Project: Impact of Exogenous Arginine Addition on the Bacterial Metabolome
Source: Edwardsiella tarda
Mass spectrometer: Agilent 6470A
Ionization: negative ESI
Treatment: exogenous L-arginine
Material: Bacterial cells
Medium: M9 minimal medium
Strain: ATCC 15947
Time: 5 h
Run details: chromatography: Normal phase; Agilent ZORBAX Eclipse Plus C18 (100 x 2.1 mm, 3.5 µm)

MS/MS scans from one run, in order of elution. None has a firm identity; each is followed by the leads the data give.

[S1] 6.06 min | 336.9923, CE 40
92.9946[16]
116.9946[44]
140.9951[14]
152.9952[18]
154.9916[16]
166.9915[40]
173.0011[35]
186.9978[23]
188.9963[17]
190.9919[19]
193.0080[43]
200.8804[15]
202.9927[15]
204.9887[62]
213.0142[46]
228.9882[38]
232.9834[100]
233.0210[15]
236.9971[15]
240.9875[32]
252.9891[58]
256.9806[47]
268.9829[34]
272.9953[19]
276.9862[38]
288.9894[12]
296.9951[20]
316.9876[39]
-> Losses from the precursor: HF to 316.9876. No formula scored well. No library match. The spectrum may be mixed.

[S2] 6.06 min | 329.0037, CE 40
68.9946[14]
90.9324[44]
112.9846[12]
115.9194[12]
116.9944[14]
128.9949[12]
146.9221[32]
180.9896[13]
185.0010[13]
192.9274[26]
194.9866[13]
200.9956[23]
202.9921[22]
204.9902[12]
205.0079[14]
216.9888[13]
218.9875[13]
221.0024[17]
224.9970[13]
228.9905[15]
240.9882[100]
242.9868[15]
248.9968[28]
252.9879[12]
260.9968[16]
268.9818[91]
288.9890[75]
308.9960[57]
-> Losses from the precursor: HF to 308.9960, C2H4O2 to 268.9818. No formula scored well. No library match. The spectrum may be mixed.

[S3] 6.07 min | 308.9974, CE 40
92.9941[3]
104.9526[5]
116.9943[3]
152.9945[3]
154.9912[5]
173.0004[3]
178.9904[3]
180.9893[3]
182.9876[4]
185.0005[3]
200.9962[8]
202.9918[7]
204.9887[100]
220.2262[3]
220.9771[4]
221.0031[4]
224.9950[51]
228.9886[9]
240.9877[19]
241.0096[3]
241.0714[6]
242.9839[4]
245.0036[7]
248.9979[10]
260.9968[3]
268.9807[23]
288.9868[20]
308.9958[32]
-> Tentative composition C12H3F6O3-. A better scan would help confirm this. (p = 0.75)

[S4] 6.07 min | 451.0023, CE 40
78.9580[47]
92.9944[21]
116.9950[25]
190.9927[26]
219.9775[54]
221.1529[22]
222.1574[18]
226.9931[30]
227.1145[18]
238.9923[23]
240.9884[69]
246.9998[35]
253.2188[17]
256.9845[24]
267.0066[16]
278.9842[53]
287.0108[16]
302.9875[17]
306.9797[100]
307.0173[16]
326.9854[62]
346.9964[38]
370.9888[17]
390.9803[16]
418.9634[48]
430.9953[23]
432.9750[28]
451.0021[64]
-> No formula scored well. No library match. The spectrum may be mixed.

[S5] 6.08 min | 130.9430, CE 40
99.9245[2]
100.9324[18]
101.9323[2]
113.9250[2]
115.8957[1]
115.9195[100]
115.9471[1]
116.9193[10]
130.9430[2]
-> Reads as inorganic or metal-containing ion. (p = 0.80)

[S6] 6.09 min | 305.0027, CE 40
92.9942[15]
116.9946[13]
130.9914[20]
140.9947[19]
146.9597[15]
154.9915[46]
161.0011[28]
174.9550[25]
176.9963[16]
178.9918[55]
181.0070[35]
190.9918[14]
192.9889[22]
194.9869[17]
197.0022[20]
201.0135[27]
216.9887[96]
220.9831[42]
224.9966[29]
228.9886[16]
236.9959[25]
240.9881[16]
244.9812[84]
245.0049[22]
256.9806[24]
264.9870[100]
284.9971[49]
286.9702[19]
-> Reads as metal adduct ion. (p = 0.66) The spectrum may be mixed.

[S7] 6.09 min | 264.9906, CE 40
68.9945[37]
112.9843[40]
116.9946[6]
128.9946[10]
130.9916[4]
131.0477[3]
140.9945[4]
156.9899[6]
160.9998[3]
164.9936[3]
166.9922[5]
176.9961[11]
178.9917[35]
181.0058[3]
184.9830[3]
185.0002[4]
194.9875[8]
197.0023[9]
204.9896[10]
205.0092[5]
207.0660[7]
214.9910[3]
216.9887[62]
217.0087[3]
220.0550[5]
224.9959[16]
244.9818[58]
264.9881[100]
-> Losses from the precursor: CH4S to 216.9887, C3H2O3 to 178.9917. No formula scored well. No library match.

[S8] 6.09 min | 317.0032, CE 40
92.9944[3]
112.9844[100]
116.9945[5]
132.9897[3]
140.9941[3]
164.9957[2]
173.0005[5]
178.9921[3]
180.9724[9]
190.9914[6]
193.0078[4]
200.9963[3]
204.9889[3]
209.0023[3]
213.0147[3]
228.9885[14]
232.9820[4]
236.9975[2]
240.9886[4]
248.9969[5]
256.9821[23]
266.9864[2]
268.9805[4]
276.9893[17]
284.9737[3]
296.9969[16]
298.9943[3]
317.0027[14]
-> Ranked ion formulas (unconfirmed): C11H4F3N2O6- (90% of fragment height). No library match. The spectrum may be mixed.

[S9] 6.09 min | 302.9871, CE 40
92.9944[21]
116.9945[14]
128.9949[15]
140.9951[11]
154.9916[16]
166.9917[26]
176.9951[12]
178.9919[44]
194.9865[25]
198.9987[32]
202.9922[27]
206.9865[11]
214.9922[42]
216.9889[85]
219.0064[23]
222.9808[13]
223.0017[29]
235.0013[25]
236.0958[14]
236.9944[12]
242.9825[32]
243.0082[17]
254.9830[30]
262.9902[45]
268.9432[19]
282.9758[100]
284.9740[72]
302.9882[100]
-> Reads as metal adduct ion. (p = 0.55) The spectrum may be mixed.

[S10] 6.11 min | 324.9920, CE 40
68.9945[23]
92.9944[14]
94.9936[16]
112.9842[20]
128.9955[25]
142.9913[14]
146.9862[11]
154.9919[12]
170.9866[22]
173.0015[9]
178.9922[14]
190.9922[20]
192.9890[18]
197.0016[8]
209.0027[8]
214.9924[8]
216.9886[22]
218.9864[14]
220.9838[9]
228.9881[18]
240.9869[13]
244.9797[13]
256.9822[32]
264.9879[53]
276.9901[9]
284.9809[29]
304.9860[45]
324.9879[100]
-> Reads as metal adduct ion. (p = 0.73)

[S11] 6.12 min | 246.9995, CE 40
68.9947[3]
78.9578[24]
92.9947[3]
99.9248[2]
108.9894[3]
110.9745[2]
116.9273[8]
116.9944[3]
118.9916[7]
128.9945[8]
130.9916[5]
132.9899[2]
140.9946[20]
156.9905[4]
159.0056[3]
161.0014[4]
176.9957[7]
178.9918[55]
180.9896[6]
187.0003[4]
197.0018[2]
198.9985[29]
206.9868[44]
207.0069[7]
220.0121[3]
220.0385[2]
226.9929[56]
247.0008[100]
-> C8H2F7O-; most likely C8H3F7O as [M-H]-. No structure assigned. (p = 0.90).
Chance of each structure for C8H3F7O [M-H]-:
- 4-fluoro-3,5-bis(trifluoromethyl)phenol, Oc1cc(C(F)(F)F)c(F)c(C(F)(F)F)c1, p=10%
- 2-fluoro-3,5-bis(trifluoromethyl)phenol, Oc1cc(C(F)(F)F)cc(C(F)(F)F)c1F, p=8%
- 3-fluoro-4,5-bis(trifluoromethyl)phenol, Oc1cc(F)c(C(F)(F)F)c(C(F)(F)F)c1, p=7%
- 2-fluoro-3,4-bis(trifluoromethyl)phenol, Oc1ccc(C(F)(F)F)c(C(F)(F)F)c1F, p=4%
- 3-fluoro-2,5-bis(trifluoromethyl)phenol, Oc1cc(C(F)(F)F)cc(F)c1C(F)(F)F, p=4%
- something else, p=67%
Peak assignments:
- 68.9947: CF3-
- 92.9947: C3F3-
- 108.9894: C3F3O-
- 116.9944: C5F3-
- 132.9899: C5F3O-
- 176.9957: C7HF4O-
- 180.9896: C4F7-
- 197.0018: C7H2F5O-
- 226.9929: C8HF6O-
- 247.0008: C8H2F7O- (precursor)

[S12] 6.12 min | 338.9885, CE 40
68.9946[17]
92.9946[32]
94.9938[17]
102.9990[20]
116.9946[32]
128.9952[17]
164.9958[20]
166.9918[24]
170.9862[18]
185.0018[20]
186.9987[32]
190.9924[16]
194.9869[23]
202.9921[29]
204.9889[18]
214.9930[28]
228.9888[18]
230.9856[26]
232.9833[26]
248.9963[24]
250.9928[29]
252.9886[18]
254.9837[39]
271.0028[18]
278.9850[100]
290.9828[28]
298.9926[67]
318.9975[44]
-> No formula scored well. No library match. The spectrum may be mixed.

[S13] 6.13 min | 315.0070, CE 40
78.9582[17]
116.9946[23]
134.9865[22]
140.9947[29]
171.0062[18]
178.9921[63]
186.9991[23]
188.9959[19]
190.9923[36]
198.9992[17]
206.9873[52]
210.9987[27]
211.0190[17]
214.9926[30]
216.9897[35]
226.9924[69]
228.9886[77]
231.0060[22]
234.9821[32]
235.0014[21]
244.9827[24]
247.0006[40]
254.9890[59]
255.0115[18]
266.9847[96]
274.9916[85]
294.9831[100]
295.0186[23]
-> Likely cobalt adduct ion: CoC7H16N2O6S-. (p = 0.58) The spectrum may be mixed.

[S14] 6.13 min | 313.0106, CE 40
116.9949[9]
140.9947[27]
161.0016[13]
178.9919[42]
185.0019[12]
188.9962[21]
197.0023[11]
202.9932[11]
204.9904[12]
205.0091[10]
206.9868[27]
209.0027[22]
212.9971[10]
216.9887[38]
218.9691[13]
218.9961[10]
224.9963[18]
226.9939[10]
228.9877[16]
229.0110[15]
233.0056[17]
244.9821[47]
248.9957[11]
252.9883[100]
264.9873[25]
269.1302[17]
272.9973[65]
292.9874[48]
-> Losses from the precursor: C2H4O2 to 252.9883. No formula scored well. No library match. The spectrum may be mixed.

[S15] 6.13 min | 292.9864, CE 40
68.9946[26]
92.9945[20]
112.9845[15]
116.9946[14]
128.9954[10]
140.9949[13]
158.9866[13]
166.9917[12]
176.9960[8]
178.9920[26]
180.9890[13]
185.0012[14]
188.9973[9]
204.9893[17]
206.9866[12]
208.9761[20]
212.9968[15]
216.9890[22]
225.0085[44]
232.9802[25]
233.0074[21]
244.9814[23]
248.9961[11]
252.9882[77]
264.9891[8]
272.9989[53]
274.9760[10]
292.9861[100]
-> No formula scored well. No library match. The spectrum may be mixed.
